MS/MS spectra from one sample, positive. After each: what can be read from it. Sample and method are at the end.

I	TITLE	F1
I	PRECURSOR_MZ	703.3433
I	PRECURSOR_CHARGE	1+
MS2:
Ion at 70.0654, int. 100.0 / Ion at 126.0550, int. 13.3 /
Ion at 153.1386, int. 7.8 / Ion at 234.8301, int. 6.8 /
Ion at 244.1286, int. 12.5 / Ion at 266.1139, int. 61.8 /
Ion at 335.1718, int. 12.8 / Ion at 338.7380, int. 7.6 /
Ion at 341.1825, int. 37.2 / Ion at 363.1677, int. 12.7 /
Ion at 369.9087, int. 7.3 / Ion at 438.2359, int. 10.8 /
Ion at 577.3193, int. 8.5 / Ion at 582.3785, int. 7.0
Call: Fragments with one fitting formula: 153.1386 C9H17N2+, 126.0550 C6H8NO2+, 70.0654 C4H8N+. Possible markers: 70.0654 (proline immonium). Retention 1.2 min.

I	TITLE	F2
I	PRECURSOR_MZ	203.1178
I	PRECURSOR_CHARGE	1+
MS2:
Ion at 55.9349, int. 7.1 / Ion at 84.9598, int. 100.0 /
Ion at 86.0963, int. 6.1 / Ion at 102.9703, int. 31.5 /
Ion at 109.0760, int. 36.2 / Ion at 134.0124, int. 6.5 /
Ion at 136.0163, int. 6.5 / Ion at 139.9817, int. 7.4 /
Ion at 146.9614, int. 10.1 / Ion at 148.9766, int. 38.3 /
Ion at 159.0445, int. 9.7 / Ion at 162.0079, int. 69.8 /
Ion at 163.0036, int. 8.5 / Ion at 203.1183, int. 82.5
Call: Fragments with one fitting formula: 109.0760 C6H9N2+. Retention 1.1 min.

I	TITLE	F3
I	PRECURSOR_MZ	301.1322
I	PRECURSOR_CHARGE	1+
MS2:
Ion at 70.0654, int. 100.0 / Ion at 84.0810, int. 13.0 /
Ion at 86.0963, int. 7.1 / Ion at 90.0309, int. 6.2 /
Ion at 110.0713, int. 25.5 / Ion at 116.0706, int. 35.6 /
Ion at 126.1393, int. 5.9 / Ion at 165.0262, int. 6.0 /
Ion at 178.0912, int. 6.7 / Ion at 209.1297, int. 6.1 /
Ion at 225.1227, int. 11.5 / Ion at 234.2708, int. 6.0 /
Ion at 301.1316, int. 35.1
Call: Candidate ion formulas, none certain: C12H21N4O3S+ 0.24. Fragments with one fitting formula: 116.0706 C5H10NO2+, 110.0713 C5H8N3+, 86.0963 C5H12N+, 84.0810 C5H10N+, 70.0654 C4H8N+. Possible markers: 110.0713 (histidine immonium), 70.0654 (proline immonium). Retention 1.0 min.

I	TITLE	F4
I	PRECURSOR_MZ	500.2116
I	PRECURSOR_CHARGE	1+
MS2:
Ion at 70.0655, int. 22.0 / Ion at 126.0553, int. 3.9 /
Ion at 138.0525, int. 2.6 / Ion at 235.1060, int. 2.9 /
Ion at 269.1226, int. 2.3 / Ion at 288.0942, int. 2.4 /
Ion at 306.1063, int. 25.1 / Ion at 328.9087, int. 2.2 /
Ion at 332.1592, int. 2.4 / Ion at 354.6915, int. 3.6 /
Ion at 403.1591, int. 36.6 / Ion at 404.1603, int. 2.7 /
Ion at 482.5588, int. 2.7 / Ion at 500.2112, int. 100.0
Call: C22H31N5NaO7+; most likely C22H31N5O7 as [M+Na]+. No structure assigned. Retention 0.9 min.
Candidates for C22H31N5O7 [M+Na]+, with the chance of each: 7% O=C1CCC(C(=O)NCC(=O)N2CCCC2C(=O)N2CCCC2C(=O)N2CCCC2C(=O)O)N1 (in silico); 6% O=C1CCC(C(=O)N2CCCC2C(=O)NCC(=O)N2CCCC2C(=O)N2CCCC2C(=O)O)N1 (in silico); 87% not listed
Peaks: 500.2112 precursor; 306.1063 C12H17N3NaO5+; 269.1226 C9H18N4NaO4+; 235.1060 C10H16N2NaO3+; 138.0525 C5H9NNaO2+; 126.0553 C6H8NO2+; 70.0655 C4H8N+

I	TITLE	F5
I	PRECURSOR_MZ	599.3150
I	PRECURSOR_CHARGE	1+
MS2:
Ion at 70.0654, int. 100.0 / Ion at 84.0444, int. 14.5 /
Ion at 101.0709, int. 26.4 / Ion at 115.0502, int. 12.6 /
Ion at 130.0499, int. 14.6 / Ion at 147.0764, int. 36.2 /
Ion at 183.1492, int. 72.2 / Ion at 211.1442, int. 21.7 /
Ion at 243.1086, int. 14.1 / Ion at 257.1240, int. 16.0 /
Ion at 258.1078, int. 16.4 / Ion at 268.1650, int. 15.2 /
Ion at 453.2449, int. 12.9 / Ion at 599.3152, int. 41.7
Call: C25H43N8O9+; most likely C25H42N8O9 as [M+H]+. No structure assigned. Retention 0.5 min.
Peaks: 599.3152 precursor; 453.2449 C20H33N6O6+; 268.1650 C13H22N3O3+; 258.1078 C10H16N3O5+; 243.1086 C9H15N4O4+; 211.1442 C11H19N2O2+; 183.1492 C10H19N2O+; 147.0764 C5H11N2O3+; 130.0499 C5H8NO3+; 115.0502 C4H7N2O2+; 101.0709 C4H9N2O+; 84.0444 C4H6NO+; 70.0654 C4H8N+

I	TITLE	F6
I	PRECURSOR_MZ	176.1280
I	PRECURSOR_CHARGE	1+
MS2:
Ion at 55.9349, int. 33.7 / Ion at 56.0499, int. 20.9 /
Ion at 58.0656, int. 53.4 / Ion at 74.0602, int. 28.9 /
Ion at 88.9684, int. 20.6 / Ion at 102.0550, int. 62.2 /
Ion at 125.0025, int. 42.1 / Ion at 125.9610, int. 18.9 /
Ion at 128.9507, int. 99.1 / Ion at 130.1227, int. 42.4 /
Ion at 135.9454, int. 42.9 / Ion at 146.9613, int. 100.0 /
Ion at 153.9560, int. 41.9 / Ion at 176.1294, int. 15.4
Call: C8H18NO3+; most likely C8H17NO3 as [M+H]+. No structure assigned. Much of the strong signal is not assigned to this ion. Retention 0.9 min.

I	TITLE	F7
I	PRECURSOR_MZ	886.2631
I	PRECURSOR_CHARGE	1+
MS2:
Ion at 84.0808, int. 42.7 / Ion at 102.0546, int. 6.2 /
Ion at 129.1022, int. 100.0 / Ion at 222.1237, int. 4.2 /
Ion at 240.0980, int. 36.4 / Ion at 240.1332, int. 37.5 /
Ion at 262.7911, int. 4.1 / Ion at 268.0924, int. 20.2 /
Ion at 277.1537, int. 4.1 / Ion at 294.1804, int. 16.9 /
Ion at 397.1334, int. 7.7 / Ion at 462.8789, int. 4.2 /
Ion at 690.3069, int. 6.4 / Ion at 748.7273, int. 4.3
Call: Fragments with one fitting formula: 129.1022 C6H13N2O+, 102.0546 C4H8NO2+, 84.0808 C5H10N+. Possible markers: 84.0808 (lysine or pipecolate immonium). Retention 1.4 min.

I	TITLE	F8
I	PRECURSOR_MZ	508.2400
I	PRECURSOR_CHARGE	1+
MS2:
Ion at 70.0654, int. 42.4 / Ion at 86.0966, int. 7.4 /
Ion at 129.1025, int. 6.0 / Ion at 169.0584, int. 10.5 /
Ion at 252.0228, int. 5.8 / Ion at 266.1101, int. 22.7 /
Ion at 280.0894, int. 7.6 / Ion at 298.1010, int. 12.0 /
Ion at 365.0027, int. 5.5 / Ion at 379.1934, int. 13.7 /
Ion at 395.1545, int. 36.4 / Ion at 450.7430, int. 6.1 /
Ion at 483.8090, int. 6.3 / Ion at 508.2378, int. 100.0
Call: Fragments with one fitting formula: 129.1025 C6H13N2O+, 86.0966 C5H12N+, 70.0654 C4H8N+. Possible markers: 86.0966 (leucine or isoleucine immonium), 70.0654 (proline immonium). Retention 1.3 min.

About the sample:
Sample origin: Homo sapiens
MS platform: Q Exactive
Preparation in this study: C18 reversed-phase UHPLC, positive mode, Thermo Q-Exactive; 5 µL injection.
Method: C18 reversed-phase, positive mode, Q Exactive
Time: waking
Dataset: SEED - - part 1 Jan 2018
